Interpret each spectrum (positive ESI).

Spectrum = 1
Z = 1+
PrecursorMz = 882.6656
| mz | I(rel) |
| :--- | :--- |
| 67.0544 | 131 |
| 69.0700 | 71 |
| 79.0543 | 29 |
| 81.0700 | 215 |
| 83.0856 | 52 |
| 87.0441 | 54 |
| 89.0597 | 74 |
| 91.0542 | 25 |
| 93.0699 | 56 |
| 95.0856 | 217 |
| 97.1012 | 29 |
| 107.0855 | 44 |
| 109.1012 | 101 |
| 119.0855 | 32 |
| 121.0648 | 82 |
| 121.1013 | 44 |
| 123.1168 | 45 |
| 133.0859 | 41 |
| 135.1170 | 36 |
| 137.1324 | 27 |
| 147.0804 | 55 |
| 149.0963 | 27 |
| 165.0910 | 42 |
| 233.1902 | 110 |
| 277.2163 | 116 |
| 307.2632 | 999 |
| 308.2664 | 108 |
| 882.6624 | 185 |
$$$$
By mass alone: 121.0648 C8H9O+, 109.1012 C8H13+, 95.0856 C7H11+, 93.0699 C7H9+, 89.0597 C4H9O2+, 87.0441 C4H7O2+, 83.0856 C6H11+, 81.0700 C6H9+, 69.0700 C5H9+, 67.0544 C5H7+. No confident formula. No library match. Eluted at 613 s.

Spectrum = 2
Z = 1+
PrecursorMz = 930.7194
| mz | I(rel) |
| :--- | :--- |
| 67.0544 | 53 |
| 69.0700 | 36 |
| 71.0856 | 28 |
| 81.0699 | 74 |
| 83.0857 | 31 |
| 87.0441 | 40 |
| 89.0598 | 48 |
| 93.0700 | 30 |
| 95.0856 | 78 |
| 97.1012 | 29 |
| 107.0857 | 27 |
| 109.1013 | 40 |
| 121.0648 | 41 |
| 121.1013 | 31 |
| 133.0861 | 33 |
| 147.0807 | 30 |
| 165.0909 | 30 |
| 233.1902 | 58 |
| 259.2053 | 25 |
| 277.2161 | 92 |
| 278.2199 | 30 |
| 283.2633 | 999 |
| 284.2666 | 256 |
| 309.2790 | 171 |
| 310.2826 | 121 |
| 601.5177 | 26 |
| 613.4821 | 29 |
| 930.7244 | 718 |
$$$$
By mass alone: 95.0856 C7H11+, 81.0699 C6H9+, 67.0544 C5H7+. No confident formula. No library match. Eluted at 629 s.

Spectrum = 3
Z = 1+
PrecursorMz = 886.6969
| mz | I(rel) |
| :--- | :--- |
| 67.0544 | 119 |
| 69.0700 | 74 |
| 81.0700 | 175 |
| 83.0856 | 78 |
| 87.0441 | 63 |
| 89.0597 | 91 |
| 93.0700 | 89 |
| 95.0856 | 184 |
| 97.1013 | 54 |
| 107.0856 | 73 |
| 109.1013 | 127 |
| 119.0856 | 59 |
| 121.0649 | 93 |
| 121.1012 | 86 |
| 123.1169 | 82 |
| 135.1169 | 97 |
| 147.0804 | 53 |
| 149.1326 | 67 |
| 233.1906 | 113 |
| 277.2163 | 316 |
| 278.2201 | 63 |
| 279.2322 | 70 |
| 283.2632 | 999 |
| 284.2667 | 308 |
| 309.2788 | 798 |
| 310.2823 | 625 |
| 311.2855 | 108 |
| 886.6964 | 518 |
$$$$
By mass alone: 149.1326 C11H17+, 135.1169 C10H15+, 123.1169 C9H15+, 121.0649 C8H9O+, 119.0856 C9H11+, 109.1013 C8H13+, 107.0856 C8H11+, 97.1013 C7H13+, 95.0856 C7H11+, 93.0700 C7H9+, 89.0597 C4H9O2+, 87.0441 C4H7O2+, 83.0856 C6H11+, 81.0700 C6H9+, 69.0700 C5H9+, 67.0544 C5H7+. No confident formula. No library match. Eluted at 633 s.

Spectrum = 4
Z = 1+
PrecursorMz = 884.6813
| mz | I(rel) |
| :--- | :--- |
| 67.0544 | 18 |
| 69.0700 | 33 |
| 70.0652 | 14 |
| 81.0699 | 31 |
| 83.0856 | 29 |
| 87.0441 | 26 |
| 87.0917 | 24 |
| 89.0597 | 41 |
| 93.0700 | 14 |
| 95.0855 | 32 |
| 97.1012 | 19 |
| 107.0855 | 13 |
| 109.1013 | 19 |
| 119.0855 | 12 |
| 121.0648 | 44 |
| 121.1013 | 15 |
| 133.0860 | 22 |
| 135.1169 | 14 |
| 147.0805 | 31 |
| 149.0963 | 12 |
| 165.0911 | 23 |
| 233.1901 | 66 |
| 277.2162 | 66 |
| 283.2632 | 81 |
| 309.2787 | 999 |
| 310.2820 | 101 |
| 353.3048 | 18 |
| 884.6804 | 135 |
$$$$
Likely formula C50H90O11 ([M+NH4]+, ion C50H94NO11+). Eluted at 634 s.
Peak formulas, by exact mass: m/z 884.6804 precursor; m/z 309.2787 C20H37O2+; m/z 283.2632 C18H35O2+; m/z 277.2162 C18H29O2+; m/z 233.1901 C16H25O+; m/z 121.0648 C8H9O+
Possible structures for C50H90O11 [M+NH4]+ (probability): CCCCCCCCC=CCCCCCCCC(=O)OCCOCCOCCOCCOCCOCCOCCOCCOCCOc1ccc(CCCCCCCC)cc1 (in silico) (0.20); not listed (0.80)

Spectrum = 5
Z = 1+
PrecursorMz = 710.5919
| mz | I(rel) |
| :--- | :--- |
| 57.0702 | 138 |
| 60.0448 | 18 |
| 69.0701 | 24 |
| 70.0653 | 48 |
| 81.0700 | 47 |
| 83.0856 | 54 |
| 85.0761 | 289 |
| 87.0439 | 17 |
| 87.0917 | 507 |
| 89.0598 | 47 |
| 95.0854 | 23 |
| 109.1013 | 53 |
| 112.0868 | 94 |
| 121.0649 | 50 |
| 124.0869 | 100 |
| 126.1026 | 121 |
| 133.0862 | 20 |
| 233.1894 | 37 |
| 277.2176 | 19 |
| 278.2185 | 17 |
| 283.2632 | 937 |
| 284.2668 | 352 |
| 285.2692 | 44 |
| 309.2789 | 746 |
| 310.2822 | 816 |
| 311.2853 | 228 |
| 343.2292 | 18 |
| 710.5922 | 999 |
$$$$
By mass alone: 126.1026 C6H12N3+, 124.0869 C6H10N3+, 121.0649 C8H9O+, 112.0868 C5H10N3+, 109.1013 C8H13+, 89.0598 C4H9O2+, 87.0917 C4H11N2+, 85.0761 C4H9N2+, 83.0856 C6H11+, 70.0653 C4H8N+, 57.0702 C4H9+. No confident formula. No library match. Eluted at 645 s.

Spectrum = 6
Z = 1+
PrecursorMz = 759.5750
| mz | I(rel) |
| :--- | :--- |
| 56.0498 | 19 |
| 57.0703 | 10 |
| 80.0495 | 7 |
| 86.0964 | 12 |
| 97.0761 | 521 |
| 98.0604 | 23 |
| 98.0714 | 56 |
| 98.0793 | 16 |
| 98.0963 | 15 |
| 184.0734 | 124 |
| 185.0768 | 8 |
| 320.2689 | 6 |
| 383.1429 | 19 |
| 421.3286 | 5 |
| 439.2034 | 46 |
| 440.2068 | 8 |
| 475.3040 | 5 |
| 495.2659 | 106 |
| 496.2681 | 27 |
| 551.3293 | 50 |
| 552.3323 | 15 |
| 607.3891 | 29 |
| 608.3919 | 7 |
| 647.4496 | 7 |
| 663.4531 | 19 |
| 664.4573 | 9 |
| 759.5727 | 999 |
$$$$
By mass alone: 98.0714 C4H8N3+, 97.0761 C5H9N2+. No confident formula. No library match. Eluted at 674 s.

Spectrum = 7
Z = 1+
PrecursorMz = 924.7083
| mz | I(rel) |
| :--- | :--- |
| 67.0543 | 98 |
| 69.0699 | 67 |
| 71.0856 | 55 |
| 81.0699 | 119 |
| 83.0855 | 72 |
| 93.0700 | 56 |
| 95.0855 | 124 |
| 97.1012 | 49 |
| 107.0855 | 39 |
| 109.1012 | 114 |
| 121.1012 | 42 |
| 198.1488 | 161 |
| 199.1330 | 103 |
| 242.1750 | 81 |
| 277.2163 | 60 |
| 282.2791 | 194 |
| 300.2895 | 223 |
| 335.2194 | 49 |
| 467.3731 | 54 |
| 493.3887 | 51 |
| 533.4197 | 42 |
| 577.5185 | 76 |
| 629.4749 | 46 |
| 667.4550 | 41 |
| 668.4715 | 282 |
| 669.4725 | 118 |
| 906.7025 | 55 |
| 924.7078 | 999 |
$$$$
By mass alone: 109.1012 C8H13+, 107.0855 C8H11+, 97.1012 C7H13+, 95.0855 C7H11+, 93.0700 C7H9+, 83.0855 C6H11+, 81.0699 C6H9+, 71.0856 C5H11+, 69.0699 C5H9+, 67.0543 C5H7+. No confident formula. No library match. Eluted at 723 s.

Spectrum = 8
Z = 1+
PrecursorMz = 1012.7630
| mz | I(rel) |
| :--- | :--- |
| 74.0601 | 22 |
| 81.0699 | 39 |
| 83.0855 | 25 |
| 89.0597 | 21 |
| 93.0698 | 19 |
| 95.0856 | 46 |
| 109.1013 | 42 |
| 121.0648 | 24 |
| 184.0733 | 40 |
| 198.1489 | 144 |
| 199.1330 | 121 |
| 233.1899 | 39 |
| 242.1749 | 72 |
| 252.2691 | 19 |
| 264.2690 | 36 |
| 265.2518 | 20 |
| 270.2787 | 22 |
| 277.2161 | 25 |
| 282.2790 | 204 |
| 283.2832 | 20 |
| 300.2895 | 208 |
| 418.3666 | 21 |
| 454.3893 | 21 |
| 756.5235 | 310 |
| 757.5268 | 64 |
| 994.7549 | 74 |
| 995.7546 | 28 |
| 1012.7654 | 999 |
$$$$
Neutral losses: H2O to 994.7549. By mass alone: 121.0648 C8H9O+, 109.1013 C8H13+, 95.0856 C7H11+, 93.0698 C7H9+, 89.0597 C4H9O2+, 83.0855 C6H11+, 81.0699 C6H9+, 74.0601 C3H8NO+. No confident formula. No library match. Eluted at 723 s.

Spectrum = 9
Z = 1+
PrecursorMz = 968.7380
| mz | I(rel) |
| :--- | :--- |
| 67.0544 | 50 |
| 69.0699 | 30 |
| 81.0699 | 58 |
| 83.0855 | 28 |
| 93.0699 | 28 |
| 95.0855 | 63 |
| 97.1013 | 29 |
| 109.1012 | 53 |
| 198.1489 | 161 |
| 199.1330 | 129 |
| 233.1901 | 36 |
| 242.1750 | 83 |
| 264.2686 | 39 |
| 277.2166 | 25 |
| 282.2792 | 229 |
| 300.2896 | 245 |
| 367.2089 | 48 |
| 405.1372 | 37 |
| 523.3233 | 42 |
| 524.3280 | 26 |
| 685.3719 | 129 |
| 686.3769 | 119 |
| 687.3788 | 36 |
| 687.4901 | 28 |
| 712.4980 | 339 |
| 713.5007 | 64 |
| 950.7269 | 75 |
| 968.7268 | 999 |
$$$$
Neutral losses: H2O to 950.7269. By mass alone: 109.1012 C8H13+, 97.1013 C7H13+, 95.0855 C7H11+, 93.0699 C7H9+, 83.0855 C6H11+, 81.0699 C6H9+, 69.0699 C5H9+, 67.0544 C5H7+. No confident formula. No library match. Eluted at 724 s.

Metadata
Source: Alternaria
Acquired on: Q Exactive
Time: 3 weeks
Material: fungal culture extract
Method: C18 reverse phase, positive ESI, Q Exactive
Extract: ethyl acetate
Project: Chemical and Genetic Fungal Diversity
